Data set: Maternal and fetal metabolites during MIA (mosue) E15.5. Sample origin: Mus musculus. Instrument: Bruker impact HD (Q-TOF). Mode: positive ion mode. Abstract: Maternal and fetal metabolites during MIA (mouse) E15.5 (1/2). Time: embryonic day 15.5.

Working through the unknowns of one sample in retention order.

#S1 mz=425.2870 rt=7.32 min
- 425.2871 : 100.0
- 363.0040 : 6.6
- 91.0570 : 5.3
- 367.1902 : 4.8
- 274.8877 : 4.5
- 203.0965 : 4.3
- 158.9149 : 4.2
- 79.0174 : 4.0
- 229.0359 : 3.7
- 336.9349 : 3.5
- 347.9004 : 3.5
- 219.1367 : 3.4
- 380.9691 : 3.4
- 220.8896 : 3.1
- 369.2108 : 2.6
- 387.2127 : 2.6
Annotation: Best ion formula, uncertain: C22H42NaO6+. This ion alone may not settle the call.

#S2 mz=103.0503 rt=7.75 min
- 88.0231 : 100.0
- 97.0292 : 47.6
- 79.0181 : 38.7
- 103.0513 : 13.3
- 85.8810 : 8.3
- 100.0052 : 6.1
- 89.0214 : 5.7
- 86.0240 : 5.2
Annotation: Best ion formula, uncertain: C3H7N2O2+. Some main peaks are unassigned, so the spectrum may be mixed.

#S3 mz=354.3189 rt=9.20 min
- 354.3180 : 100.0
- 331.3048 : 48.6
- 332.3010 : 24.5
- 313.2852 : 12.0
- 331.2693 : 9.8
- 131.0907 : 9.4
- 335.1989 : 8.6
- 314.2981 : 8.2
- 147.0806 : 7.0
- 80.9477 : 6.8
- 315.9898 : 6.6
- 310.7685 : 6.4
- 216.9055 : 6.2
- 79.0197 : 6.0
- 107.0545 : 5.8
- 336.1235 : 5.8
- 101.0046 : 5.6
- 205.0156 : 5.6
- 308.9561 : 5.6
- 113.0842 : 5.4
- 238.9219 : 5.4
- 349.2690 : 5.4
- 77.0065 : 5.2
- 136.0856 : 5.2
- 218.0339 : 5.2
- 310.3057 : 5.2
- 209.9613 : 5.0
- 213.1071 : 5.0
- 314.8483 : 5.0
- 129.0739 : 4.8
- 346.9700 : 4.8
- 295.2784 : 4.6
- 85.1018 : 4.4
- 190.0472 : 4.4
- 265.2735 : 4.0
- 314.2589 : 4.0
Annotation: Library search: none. No formula scored well.

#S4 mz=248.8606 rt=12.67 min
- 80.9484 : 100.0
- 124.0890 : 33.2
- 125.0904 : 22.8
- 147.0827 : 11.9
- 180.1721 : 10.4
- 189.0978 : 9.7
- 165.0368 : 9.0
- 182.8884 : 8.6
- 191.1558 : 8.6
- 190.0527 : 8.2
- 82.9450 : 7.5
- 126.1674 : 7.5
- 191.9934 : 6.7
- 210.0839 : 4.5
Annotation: Reads as inorganic or metal-containing ion.

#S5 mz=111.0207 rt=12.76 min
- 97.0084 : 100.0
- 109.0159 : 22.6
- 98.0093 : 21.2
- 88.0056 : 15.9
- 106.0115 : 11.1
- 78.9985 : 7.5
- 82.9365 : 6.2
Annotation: Best ion formula, uncertain: C2H8O3P+. This scan alone may not settle the call.

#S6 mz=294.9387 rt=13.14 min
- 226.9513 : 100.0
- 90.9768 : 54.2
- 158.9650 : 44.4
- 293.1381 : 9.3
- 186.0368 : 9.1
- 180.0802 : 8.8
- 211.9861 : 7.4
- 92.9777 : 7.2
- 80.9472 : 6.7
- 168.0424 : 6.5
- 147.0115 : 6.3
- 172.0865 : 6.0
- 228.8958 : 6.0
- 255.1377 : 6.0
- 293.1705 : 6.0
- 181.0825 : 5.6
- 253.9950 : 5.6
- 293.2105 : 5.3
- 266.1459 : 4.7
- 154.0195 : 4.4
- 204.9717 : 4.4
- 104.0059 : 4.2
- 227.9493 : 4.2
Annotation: Reads as inorganic or metal-containing ion.

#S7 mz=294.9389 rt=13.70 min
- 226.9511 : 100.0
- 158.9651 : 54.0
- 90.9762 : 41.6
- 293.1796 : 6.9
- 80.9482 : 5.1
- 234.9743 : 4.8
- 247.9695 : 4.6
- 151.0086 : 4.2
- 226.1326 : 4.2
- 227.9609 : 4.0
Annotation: Likely salt cluster ion: C4O4F6Na3+.

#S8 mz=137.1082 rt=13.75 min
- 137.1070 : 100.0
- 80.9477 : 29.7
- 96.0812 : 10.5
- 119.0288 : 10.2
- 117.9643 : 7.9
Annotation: Best ion formula, uncertain: C8H13N2+. This scan alone may not settle the call.

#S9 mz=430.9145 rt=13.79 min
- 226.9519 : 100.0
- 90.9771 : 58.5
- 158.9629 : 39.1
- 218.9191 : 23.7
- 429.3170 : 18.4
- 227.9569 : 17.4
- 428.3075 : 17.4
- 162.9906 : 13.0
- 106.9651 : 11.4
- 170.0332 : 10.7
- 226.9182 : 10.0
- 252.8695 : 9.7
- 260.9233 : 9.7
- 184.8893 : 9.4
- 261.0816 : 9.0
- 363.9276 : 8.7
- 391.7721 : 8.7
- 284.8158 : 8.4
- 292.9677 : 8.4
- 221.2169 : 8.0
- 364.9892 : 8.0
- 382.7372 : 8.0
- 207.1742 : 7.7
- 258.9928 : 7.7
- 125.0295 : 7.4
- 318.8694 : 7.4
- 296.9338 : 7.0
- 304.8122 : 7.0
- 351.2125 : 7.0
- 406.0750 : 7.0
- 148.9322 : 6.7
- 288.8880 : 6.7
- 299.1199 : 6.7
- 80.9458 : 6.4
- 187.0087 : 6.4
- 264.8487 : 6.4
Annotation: Reads as inorganic or metal-containing ion. This scan alone may not settle the call.

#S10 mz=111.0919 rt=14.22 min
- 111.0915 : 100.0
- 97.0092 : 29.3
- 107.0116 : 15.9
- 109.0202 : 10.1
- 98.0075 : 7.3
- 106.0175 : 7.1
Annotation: Best ion formula, uncertain: C6H11N2+.

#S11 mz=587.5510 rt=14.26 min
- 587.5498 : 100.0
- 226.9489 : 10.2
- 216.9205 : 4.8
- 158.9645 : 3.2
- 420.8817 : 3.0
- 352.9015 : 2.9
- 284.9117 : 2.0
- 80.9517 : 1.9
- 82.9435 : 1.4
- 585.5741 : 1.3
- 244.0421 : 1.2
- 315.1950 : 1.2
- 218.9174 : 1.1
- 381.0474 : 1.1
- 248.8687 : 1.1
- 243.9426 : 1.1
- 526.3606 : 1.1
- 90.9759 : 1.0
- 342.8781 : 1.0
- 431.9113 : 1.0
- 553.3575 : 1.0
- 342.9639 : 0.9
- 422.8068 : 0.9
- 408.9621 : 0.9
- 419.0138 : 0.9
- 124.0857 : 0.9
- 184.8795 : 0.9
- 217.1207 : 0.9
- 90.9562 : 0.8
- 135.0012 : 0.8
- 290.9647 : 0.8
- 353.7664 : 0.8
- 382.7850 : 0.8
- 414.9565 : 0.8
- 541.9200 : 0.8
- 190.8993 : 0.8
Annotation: Best ion formula, uncertain: C36H72N2NaO2+. This ion alone may not settle the call.

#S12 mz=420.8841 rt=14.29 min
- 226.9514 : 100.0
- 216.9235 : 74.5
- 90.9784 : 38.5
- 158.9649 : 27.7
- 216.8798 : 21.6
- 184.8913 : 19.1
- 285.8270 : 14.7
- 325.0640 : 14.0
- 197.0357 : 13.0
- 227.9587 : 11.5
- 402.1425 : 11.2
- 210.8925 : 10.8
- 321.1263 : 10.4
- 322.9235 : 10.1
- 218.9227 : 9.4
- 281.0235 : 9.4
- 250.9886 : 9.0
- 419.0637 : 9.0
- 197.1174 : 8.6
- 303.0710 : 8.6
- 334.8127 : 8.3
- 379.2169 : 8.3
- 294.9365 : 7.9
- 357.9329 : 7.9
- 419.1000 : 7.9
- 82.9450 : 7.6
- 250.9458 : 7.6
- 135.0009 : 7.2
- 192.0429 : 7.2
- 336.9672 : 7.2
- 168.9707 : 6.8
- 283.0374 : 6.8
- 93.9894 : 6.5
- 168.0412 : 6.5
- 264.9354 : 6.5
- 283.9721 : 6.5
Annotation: Reads as inorganic or metal-containing ion. This scan alone may not settle the call.

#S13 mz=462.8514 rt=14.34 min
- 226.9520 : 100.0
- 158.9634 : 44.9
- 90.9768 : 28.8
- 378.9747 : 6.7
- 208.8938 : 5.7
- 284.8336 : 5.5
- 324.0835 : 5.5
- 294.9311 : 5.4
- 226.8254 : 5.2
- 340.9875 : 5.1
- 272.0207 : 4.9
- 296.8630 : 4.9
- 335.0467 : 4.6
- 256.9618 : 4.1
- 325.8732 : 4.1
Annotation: Reads as inorganic or metal-containing ion.

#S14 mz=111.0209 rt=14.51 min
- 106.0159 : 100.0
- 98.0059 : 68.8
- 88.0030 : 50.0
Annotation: Best ion formula, uncertain: C2H8O3P+. This scan alone may not settle the call.

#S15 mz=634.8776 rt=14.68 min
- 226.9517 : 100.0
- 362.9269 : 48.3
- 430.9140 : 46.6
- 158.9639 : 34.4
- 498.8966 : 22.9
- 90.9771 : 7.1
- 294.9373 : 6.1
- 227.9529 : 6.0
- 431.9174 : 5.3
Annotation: Reads as inorganic or metal-containing ion.

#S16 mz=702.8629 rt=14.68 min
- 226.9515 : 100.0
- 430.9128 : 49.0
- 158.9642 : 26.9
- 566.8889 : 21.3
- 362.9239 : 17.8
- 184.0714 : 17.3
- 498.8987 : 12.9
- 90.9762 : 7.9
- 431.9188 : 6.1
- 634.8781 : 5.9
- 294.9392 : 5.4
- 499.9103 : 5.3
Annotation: Likely salt cluster ion: C10H6O16F6Na9+.

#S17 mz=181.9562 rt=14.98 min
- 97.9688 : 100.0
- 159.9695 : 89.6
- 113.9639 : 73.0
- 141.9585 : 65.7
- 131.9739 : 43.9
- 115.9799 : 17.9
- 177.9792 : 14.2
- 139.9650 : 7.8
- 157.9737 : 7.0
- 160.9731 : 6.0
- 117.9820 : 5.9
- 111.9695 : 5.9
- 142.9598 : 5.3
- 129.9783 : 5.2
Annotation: Reads as inorganic or metal-containing ion.

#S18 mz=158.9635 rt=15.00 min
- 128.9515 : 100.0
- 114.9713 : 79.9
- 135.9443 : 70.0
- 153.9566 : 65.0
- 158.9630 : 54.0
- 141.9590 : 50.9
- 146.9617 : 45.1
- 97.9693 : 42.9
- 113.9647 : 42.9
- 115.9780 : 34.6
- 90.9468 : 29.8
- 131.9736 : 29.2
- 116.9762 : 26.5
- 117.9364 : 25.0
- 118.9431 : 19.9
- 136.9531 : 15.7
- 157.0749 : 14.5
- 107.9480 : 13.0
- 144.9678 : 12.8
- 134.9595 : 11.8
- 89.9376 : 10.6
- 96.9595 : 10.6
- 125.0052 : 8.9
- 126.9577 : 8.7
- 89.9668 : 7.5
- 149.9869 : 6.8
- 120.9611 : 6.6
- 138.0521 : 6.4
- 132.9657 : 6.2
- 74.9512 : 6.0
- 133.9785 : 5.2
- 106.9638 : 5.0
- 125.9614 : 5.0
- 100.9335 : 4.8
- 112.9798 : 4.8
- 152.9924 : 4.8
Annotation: Reads as inorganic or metal-containing ion.
